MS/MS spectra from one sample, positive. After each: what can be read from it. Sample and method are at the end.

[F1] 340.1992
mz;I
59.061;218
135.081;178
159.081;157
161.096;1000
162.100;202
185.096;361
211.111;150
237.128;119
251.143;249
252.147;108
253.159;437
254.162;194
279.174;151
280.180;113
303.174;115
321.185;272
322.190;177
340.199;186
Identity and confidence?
Ion formula C22H27O3+; adduct and structure open. What was isolated is the M+1 isotope of that ion. Estimated probability 0.96. RT 1.8 min.

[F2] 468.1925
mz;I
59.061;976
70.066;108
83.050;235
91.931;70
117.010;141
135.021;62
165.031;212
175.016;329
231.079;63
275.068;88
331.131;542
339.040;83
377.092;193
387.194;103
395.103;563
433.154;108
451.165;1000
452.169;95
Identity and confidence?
By mass alone: 70.066 C4H8N+, 59.061 C2H7N2+. Tentative formulas, best first: C20H30N5O6S+ (score 0.14, explains 94%). RT 1.8 min.

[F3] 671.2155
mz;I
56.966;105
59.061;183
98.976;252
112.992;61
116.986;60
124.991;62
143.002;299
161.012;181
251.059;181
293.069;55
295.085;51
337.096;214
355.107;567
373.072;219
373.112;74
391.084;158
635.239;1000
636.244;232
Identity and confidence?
Precursor loses HCl to 635.239. By mass alone: 59.061 C2H7N2+. RT 1.8 min.

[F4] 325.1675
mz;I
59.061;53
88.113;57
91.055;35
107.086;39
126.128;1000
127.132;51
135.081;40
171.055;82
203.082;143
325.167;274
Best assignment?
Tentative composition C17H26ClN2O2+. Estimated probability 0.61. RT 1.8 min.
Ranked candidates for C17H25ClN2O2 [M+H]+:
CCCN1CCCCC1C(=O)Nc1c(C)cc(Cl)c(O)c1C (in silico): 0.06
CCC1CCCCN1CC(=O)Nc1cc(C)c(Cl)cc1OC: 0.05
not listed: 0.89
Assigned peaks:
59.061 = C2H7N2+
88.113 = C5H14N+
126.128 = C8H16N+
135.081 = C9H11O+
325.167 = C17H26ClN2O2+ (precursor)

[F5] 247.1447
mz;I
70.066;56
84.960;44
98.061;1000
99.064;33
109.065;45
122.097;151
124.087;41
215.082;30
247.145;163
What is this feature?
Tentative composition C14H19N2O2+. Estimated probability 0.61. RT 1.8 min.
Assigned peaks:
70.066 = C4H8N+
98.061 = C5H8NO+
109.065 = C7H9O+
122.097 = C8H12N+
247.145 = C14H19N2O2+ (precursor)

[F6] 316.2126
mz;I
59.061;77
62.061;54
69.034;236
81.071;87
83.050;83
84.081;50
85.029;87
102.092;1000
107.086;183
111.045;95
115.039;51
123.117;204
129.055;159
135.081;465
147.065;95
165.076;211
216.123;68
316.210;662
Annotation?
Tentative formulas, best first: C16H30NO5+ (score 0.64, explains 91%). The first would be C16H29NO5 as [M+H]+. Under C16H30NO5+: fragment formulas: 216.123 C10H18NO4+, 165.076 C6H13O5+, 147.065 C6H11O4+, 135.081 C9H11O+, 129.055 C6H9O3+, 123.117 C9H15+, 115.039 C5H7O3+, 111.045 C6H7O2+, 107.086 C8H11+, 102.092 C5H12NO+, 85.029 C4H5O2+, 84.081 C5H10N+, 83.050 C5H7O+, 81.071 C6H9+, 69.034 C4H5O+, 62.061 C2H8NO+. RT 1.8 min.

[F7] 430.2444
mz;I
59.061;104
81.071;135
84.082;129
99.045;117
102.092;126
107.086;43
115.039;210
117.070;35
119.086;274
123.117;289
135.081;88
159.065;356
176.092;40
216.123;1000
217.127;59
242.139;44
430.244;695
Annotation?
Likely COC(=O)CCC(=O)OCCN1C(C)(C)CC(OC(=O)CCC(=O)OC)CC1(C)C (C21H35NO8, [M+H]+). Estimated probability 0.76. RT 1.8 min.
Ranked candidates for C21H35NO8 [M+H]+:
COC(=O)CCC(=O)OCCN1C(C)(C)CC(OC(=O)CCC(=O)OC)CC1(C)C: 0.76
not listed: 0.24
Assigned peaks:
81.071 = C6H9+
84.082 = C5H10N+ tetrahydropyridinium (piperidine type)
99.045 = C5H7O2+
102.092 = C5H12NO+
107.086 = C8H11+
115.039 = C5H7O3+ (*C(=O)CCC(=O)OC)
119.086 = C9H11+
123.117 = C9H15+
135.081 = C9H11O+
159.065 = C7H11O4+ (*CCOC(=O)CCC(=O)OC)
216.123 = C10H18NO4+
242.139 = C12H20NO4+
430.244 = C21H36NO8+ (precursor)

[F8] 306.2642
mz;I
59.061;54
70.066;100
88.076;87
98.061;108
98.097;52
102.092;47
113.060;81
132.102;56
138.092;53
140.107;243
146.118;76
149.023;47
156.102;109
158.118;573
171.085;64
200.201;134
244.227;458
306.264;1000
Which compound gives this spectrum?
[M+H]+ of C16H35NO4; a weak lead is 2-[2-[2-(2-hydroxyethoxy)ethyl-octylamino]ethoxy]ethanol, CCCCCCCCN(CCOCCO)CCOCCO or something close to it. Estimated probability 0.51. RT 1.9 min.
Ranked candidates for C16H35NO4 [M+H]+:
2-[2-[2-(2-hydroxyethoxy)ethyl-octylamino]ethoxy]ethanol, CCCCCCCCN(CCOCCO)CCOCCO: 0.39
OCCCCCCCCCCN(CCO)CCOCCO (in silico): 0.04
not listed: 0.57
Assigned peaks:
70.066 = C4H8N+
88.076 = C4H10NO+
98.061 = C5H8NO+
98.097 = C6H12N+
102.092 = C5H12NO+
113.060 = C6H9O2+
132.102 = C6H14NO2+
138.092 = C8H12NO+
140.107 = C8H14NO+
146.118 = C7H16NO2+
156.102 = C8H14NO2+
158.118 = C8H16NO2+
200.201 = C12H26NO+
244.227 = C14H30NO2+
306.264 = C16H36NO4+ (precursor)

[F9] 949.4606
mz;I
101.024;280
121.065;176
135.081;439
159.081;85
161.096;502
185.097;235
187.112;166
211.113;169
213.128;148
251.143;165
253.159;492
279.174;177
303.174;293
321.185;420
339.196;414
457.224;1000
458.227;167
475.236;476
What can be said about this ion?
Tentative composition C52H69O16+. This ion alone may not settle the call. Estimated probability 0.74. RT 1.9 min.
Assigned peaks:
101.024 = C4H5O3+
121.065 = C8H9O+
135.081 = C9H11O+
159.081 = C11H11O+
161.096 = C11H13O+
185.097 = C13H13O+
187.112 = C13H15O+
211.113 = C15H15O+
213.128 = C15H17O+
251.143 = C18H19O+
253.159 = C18H21O+
279.174 = C20H23O+
303.174 = C22H23O+
321.185 = C22H25O2+
339.196 = C22H27O3+
457.224 = C26H33O7+
475.236 = C26H35O8+

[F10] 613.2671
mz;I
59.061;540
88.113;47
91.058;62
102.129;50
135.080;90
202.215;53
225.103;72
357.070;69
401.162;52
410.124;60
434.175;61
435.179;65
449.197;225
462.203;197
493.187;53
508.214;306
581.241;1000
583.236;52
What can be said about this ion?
Likely formula C34H36N4O7 ([M+H]+, ion C34H37N4O7+). Likely class: Tetrapyrroles and derivatives. Estimated probability 0.82. RT 1.9 min.
Assigned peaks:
59.061 = C2H7N2+
88.113 = C5H14N+
102.129 = C6H16N+
225.103 = C14H13N2O+
410.124 = C22H20NO7+
462.203 = C26H28N3O5+
581.241 = C33H33N4O6+

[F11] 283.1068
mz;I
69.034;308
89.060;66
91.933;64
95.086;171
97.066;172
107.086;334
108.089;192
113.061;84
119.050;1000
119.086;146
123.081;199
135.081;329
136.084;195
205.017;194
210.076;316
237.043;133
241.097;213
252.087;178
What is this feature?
Likely formula C16H14N2O3 ([M+H]+, ion C16H15N2O3+). Estimated probability 0.81. RT 1.9 min.
Assigned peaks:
69.034 = C4H5O+
97.066 = C6H9O+
107.086 = C8H11+
113.061 = C6H9O2+
119.050 = C8H7O+
119.086 = C9H11+
123.081 = C8H11O+
135.081 = C9H11O+
241.097 = C14H13N2O2+

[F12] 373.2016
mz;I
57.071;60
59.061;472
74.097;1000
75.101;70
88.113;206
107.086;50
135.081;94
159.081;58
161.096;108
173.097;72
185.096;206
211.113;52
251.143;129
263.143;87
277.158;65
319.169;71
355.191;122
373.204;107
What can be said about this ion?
Likely formula C22H28O5 ([M+H]+, ion C22H29O5+). Some main peaks are unassigned, so the spectrum may be mixed. RT 1.9 min.

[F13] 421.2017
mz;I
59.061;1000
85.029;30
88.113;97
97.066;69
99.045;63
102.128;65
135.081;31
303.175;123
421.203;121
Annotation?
Tentative formulas, best first: C22H30KN4O2+ (score 0.58, explains 97%). The first would be C22H30N4O2 as [M+K]+. Under C22H30KN4O2+: main product ions: 102.128 C6H16N+, 99.045 C5H7O2+, 97.066 C6H9O+, 88.113 C5H14N+, 59.061 C2H7N2+. RT 1.9 min.

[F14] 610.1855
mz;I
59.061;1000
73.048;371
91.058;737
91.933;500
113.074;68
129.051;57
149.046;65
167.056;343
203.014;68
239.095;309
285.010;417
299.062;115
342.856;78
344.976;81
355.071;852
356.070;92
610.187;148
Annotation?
Likely siloxane background ion. This scan alone may not settle the call. Estimated probability 0.93. RT 1.9 min.

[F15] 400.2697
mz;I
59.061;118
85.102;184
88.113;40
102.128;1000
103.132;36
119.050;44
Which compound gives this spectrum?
By mass alone: 102.128 C6H16N+, 85.102 C6H13+, 59.061 C2H7N2+. RT 1.9 min.

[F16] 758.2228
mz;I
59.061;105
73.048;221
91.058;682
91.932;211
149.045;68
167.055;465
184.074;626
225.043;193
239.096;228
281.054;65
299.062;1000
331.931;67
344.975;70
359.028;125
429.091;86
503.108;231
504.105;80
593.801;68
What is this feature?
Likely siloxane background ion. Estimated probability 0.95. RT 1.9 min.

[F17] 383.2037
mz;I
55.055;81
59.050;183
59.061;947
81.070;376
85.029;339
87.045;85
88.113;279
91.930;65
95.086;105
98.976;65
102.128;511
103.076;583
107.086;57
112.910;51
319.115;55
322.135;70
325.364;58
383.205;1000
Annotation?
Tentative composition C18H32NaO7+. This scan alone may not settle the call. RT 1.9 min.

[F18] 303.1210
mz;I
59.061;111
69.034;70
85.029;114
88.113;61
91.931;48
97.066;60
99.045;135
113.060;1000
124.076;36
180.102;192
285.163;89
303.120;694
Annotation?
By mass alone: 88.113 C5H14N+, 85.029 C4H5O2+, 59.061 C2H7N2+. RT 1.9 min.

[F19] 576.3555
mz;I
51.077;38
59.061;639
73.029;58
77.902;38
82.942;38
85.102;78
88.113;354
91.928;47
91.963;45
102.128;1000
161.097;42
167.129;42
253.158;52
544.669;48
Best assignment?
By mass alone: 102.128 C6H16N+, 88.113 C5H14N+, 85.102 C6H13+, 73.029 C3H5O2+, 59.061 C2H7N2+. RT 1.9 min.

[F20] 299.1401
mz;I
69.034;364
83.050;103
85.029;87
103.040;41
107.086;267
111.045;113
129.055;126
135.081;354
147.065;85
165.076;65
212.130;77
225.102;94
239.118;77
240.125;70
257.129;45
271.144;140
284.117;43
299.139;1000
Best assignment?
Tentative composition C17H19N2O3+. This scan alone may not settle the call. Estimated probability 0.51. RT 1.9 min.
Assigned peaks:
69.034 = C4H5O+
83.050 = C5H7O+
85.029 = C4H5O2+
103.040 = C4H7O3+
107.086 = C8H11+
111.045 = C6H7O2+
129.055 = C6H9O3+
135.081 = C9H11O+
225.102 = C14H13N2O+
239.118 = C15H15N2O+
240.125 = C15H16N2O+•
257.129 = C15H17N2O2+
271.144 = C16H19N2O2+
284.117 = C16H16N2O3+•
299.139 = C17H19N2O3+ (precursor)

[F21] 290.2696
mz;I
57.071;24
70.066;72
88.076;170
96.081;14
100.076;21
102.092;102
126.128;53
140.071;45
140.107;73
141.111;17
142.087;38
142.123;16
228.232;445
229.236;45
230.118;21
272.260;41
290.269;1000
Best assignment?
[M+H]+ of C16H35NO3; probably 2-[decyl-[2-(2-hydroxyethoxy)ethyl]amino]ethanol, CCCCCCCCCCN(CCO)CCOCCO or a near isomer. Estimated probability 0.74. RT 2.0 min.
Ranked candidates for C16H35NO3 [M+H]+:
2-[decyl-[2-(2-hydroxyethoxy)ethyl]amino]ethanol, CCCCCCCCCCN(CCO)CCOCCO: 0.74
not listed: 0.26
Assigned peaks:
57.071 = C4H9+
70.066 = C4H8N+
88.076 = C4H10NO+
100.076 = C5H10NO+
102.092 = C5H12NO+
126.128 = C8H16N+
140.107 = C8H14NO+
228.232 = C14H30NO+
272.260 = C16H34NO2+
290.269 = C16H36NO3+ (precursor)

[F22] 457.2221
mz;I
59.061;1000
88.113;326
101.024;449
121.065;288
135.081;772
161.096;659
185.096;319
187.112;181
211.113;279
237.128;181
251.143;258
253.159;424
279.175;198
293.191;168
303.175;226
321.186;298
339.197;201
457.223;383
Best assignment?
Ion formula C26H33O7+; adduct and structure open. Estimated probability 1.00. RT 2.0 min.
Assigned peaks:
101.024 = C4H5O3+
121.065 = C8H9O+
135.081 = C9H11O+
161.096 = C11H13O+
185.096 = C13H13O+
187.112 = C13H15O+
211.113 = C15H15O+
237.128 = C17H17O+
251.143 = C18H19O+
253.159 = C18H21O+
279.175 = C20H23O+
293.191 = C21H25O+
303.175 = C22H23O+
321.186 = C22H25O2+
339.197 = C22H27O3+
457.223 = C26H33O7+ (precursor)

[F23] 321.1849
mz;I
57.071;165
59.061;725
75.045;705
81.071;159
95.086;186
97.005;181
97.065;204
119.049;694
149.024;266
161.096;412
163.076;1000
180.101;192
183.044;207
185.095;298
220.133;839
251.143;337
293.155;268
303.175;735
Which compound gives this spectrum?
Precursor loses H2O to 303.175, C2H4 to 293.155. By mass alone: 95.086 C7H11+, 81.071 C6H9+, 75.045 C3H7O2+, 59.061 C2H7N2+, 57.071 C4H9+. Tentative formulas, best first: C14H29N2O4S+ (score 0.39, explains 85%). RT 2.0 min.

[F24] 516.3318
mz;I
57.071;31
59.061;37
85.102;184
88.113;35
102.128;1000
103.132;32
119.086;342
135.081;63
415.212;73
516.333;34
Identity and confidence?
Tentative formulas, best first: C30H46NO6+ (score 0.63, explains 87%). Under C30H46NO6+: fragments: 415.212 C24H31O6+, 135.081 C9H11O+, 119.086 C9H11+, 102.128 C6H16N+, 85.102 C6H13+. RT 2.0 min.

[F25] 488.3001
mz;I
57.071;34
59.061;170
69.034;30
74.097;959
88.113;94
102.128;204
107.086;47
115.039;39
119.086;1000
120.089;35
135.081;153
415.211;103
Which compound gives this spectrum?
Tentatively glycocholic acid, CC(CCC(=O)NCC(=O)O)C1CCC2C3C(O)CC4CC(O)CCC4(C)C3CC(O)C12C (C26H43NO6, [M+Na]+). This ion alone may not settle the call. Estimated probability 0.63. RT 2.0 min.
Assigned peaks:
74.097 = C4H12N+
88.113 = C5H14N+
102.128 = C6H16N+
107.086 = C8H11+
119.086 = C9H11+
135.081 = C9H11O+
415.211 = C22H32NaO6+

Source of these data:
Organism: Homo sapiens
Mass spectrometer: Q-Exactive
Preparation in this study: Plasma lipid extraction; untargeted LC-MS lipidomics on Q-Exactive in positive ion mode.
Clinical group: early-stage lung cancer
Material: plasma
Method: positive mode LC-MS, Q-Exactive
Title: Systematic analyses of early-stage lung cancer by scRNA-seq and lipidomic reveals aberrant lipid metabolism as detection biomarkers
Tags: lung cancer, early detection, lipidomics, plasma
